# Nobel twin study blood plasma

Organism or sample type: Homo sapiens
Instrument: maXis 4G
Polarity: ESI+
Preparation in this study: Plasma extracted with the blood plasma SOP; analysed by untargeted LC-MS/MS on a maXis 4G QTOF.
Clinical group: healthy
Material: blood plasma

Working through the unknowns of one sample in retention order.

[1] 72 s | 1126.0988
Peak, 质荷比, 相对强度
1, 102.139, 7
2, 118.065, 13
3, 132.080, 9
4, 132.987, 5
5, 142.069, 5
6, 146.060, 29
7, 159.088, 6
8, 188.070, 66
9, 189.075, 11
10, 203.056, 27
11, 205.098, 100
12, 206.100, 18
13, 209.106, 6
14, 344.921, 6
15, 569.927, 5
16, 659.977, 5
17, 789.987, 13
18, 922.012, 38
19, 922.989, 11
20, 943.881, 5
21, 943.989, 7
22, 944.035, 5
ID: Low-mass fragments fit 132.080 C9H10N+, 118.065 C8H8N+.

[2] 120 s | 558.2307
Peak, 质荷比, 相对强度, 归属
1, 110.070, 34, 
2, 130.065, 10, C9H8N+
3, 159.091, 13, C10H11N2+
4, 169.076, 30, C11H9N2+
5, 183.090, 14, C9H13NO3+•
6, 185.130, 9, 
7, 189.079, 14, C11H11NO2+•
8, 205.097, 22, C11H13N2O2+
9, 242.084, 11, 
10, 261.154, 9, 
11, 271.103, 11, C10H15N4O5+
12, 296.150, 31, 
13, 324.148, 17, C19H20N2O3+•
14, 325.148, 11, C9H21N6O7+
15, 357.095, 9, C15H13N6O5+
16, 389.069, 11, 
17, 422.121, 9, C21H18N4O6+•
18, 435.040, 11, 
19, 466.141, 9, 
20, 471.130, 9, 
21, 507.524, 11, 
22, 558.228, 100, C25H32N7O8+ (precursor)
ID: Ion C25H32N7O8+, likely [M+H]+ of C25H31N7O8; structure open. Likely class: Polypeptides. This scan alone may not settle the call.
Ranked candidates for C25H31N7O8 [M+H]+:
NC(Cc1cnc[nH]1)C(=O)NC(Cc1c[nH]c2ccccc12)C(=O)NC(CCC(=O)O)C(=O)NC(CO)C(=O)O (in silico), p=0.11
NC(Cc1c[nH]c2ccccc12)C(=O)NC(Cc1cnc[nH]1)C(=O)NC(CCC(=O)O)C(=O)NC(CO)C(=O)O (in silico), p=0.04
other, p=0.85

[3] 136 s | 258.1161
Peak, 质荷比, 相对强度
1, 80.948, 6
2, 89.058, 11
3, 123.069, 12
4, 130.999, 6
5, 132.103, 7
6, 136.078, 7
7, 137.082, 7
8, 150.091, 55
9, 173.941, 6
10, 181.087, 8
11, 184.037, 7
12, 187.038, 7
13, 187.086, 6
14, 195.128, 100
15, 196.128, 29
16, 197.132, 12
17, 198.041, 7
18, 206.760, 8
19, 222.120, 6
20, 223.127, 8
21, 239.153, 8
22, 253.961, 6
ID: Tentative composition C12H20NO3S+. Much of the strong signal is not assigned to this ion.

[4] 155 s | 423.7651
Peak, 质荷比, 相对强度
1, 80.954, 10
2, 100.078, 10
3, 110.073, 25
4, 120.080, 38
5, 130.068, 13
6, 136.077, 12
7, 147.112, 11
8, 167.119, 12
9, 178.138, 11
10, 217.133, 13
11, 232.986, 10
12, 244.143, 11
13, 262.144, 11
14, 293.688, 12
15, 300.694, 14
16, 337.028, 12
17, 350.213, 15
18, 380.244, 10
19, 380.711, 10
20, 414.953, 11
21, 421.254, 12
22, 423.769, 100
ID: Low-mass fragments fit 167.119 C9H15N2O+.

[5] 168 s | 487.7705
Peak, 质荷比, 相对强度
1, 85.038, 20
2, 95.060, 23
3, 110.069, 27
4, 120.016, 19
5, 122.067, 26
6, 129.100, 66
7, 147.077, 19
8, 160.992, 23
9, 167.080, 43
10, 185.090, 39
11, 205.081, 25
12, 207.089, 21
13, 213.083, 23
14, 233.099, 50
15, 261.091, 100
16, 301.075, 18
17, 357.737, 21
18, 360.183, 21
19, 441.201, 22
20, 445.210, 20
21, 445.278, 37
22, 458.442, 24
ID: Low-mass fragments fit 147.077 C5H11N2O3+, 95.060 C5H7N2+.

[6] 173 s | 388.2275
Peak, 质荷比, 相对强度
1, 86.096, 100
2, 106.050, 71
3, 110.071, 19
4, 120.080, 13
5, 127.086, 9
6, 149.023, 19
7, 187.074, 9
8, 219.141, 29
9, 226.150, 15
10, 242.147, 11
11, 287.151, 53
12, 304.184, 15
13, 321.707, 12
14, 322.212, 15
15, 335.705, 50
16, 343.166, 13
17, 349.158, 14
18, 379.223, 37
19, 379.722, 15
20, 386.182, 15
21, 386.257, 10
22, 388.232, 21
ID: Low-mass fragments fit 106.050 C3H8NO3+, 86.096 C5H12N+.

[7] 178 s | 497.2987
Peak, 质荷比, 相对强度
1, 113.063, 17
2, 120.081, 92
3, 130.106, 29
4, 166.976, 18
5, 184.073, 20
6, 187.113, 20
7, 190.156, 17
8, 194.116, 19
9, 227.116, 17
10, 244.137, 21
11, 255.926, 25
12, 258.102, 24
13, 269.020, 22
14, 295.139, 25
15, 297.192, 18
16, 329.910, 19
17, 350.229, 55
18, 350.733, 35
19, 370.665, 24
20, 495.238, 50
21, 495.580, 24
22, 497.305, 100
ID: Low-mass fragments fit 120.081 C8H10N+.

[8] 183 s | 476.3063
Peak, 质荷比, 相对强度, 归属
1, 89.060, 98, C4H9O2+
2, 90.063, 8, 
3, 120.084, 13, 
4, 133.087, 81, C6H13O3+
5, 134.093, 16, 
6, 177.116, 34, C11H15NO+•
7, 219.119, 9, 
8, 221.141, 12, C13H19NO2+•
9, 306.907, 10, 
10, 327.180, 9, 
11, 361.106, 9, 
12, 371.234, 16, 
13, 372.229, 8, 
14, 402.085, 9, 
15, 402.994, 9, 
16, 414.981, 8, 
17, 415.849, 9, 
18, 433.010, 10, 
19, 441.279, 10, 
20, 459.281, 100, C20H43O11+ (loss of NH3)
21, 460.284, 10, 
22, 476.306, 27, C20H46NO11+ (precursor)
ID: Tentative composition C20H46NO11+. Likely class: Organooxygen compounds.

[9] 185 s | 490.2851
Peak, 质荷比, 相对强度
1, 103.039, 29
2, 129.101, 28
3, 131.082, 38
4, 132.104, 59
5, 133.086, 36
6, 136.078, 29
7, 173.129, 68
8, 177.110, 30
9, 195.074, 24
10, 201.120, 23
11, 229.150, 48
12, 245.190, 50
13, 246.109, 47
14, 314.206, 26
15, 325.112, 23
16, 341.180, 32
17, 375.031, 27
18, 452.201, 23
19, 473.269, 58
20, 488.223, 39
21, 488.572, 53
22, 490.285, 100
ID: Tentative composition C21H40N5O8+. This scan alone may not settle the call.

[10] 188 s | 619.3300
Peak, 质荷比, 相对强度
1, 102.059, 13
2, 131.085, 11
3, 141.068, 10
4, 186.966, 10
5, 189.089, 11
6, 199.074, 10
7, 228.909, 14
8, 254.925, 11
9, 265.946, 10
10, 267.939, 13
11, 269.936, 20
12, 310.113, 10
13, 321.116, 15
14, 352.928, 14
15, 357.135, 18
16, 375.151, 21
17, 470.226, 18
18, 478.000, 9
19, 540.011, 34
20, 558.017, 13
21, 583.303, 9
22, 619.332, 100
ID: Low-mass fragments fit 131.085 C10H11+.

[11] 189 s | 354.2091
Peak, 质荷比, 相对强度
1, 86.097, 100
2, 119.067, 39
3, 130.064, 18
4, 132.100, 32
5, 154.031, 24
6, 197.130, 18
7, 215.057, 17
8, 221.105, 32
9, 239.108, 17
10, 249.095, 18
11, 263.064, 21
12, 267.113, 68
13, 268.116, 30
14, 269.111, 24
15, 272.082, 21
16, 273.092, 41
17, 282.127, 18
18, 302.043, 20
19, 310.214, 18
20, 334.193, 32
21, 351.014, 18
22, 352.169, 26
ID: Low-mass fragments fit 86.097 C5H12N+.

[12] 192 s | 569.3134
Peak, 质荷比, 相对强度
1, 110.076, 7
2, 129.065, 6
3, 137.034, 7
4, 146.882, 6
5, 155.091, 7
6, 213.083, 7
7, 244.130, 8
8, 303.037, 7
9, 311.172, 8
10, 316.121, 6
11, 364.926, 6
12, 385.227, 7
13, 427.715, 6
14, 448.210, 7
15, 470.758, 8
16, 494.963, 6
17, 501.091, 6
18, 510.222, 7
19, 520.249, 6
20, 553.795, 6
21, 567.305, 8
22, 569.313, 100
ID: Tentative composition C24H50NaO13+. Another ion of the same compound would help confirm this.

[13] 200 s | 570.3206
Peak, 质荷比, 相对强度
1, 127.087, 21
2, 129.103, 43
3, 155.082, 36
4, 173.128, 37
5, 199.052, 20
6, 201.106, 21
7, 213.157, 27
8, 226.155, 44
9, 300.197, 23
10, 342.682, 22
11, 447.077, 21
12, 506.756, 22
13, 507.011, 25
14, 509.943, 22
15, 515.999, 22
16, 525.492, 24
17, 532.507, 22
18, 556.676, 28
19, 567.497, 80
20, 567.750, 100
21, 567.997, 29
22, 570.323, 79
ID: Low-mass fragments fit 155.082 C7H11N2O2+, 127.087 C6H11N2O+.

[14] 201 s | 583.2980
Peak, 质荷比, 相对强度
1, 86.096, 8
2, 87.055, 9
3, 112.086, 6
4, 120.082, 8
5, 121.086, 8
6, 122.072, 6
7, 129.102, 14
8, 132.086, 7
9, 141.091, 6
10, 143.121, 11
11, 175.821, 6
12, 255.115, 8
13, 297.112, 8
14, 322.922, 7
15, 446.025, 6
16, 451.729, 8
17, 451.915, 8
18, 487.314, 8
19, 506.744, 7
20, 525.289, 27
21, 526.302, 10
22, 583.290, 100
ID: Low-mass fragments fit 121.086 C5H13O3+, 87.055 C3H7N2O+, 86.096 C5H12N+.

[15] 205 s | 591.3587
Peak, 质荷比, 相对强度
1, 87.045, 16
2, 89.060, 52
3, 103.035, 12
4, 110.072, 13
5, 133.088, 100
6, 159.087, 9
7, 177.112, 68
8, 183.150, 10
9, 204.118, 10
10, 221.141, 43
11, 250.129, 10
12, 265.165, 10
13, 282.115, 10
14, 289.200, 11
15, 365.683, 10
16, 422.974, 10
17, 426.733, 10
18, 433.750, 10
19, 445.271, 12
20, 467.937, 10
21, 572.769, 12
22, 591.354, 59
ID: Low-mass fragments fit 89.060 C4H9O2+, 87.045 C4H7O2+.

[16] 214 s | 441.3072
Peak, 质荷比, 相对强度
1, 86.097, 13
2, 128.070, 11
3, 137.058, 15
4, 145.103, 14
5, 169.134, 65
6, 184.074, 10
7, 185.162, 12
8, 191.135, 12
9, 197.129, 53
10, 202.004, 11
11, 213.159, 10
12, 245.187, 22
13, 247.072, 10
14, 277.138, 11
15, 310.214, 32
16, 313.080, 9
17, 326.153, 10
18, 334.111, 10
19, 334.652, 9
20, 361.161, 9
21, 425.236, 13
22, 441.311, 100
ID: Low-mass fragments fit 169.134 C9H17N2O+, 86.097 C5H12N+.

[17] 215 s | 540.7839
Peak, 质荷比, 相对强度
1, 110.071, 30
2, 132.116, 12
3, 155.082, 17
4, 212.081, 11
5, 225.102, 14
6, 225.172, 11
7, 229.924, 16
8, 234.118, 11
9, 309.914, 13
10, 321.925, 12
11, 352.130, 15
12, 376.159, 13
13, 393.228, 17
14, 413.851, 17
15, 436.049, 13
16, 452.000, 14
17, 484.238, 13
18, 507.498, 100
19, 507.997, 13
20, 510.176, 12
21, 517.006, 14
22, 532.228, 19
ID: Low-mass fragments fit 155.082 C7H11N2O2+, 110.071 C5H8N3+.

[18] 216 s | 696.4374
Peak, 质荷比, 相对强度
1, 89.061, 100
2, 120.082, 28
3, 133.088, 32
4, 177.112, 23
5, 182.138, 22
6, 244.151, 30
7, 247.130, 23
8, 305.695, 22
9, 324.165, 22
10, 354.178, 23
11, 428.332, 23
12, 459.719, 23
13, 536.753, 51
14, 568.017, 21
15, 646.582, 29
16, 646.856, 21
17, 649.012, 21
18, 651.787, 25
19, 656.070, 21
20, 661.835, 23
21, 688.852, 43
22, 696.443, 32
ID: Tentative composition C30H66NO16+. This scan alone may not settle the call. Much of the strong signal is not assigned to this ion.

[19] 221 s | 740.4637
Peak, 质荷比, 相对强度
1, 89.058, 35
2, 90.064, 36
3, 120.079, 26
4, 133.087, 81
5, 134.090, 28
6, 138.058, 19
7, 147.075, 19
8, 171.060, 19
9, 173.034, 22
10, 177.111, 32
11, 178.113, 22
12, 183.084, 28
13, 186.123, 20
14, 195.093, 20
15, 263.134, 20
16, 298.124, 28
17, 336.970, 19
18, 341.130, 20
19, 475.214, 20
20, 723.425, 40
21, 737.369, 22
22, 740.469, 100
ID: Low-mass fragments fit 133.087 C6H13O3+.

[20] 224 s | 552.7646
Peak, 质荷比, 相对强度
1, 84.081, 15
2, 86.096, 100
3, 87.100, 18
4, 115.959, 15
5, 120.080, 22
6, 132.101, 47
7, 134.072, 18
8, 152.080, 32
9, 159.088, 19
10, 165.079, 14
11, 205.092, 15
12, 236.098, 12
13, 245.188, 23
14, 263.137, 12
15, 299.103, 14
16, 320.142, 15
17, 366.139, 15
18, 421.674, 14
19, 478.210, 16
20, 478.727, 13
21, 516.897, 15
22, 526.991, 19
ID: Low-mass fragments fit 134.072 C7H8N3+, 86.096 C5H12N+, 84.081 C5H10N+.

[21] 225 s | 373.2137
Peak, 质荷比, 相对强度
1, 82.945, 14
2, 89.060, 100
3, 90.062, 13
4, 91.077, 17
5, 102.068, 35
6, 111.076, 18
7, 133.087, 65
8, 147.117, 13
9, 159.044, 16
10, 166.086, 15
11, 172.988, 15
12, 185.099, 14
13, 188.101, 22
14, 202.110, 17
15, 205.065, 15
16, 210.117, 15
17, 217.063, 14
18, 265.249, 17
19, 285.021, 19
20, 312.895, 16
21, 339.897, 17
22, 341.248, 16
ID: Low-mass fragments fit 147.117 C11H15+, 89.060 C4H9O2+.

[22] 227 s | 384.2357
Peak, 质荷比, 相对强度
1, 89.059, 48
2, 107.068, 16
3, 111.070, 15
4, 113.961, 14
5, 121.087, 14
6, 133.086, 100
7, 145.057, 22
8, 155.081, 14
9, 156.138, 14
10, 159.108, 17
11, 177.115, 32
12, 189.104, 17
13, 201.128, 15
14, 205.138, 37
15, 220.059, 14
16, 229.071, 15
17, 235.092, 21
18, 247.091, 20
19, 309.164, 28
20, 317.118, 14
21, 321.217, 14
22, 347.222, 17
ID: Low-mass fragments fit 133.086 C6H13O3+, 121.087 C5H13O3+.
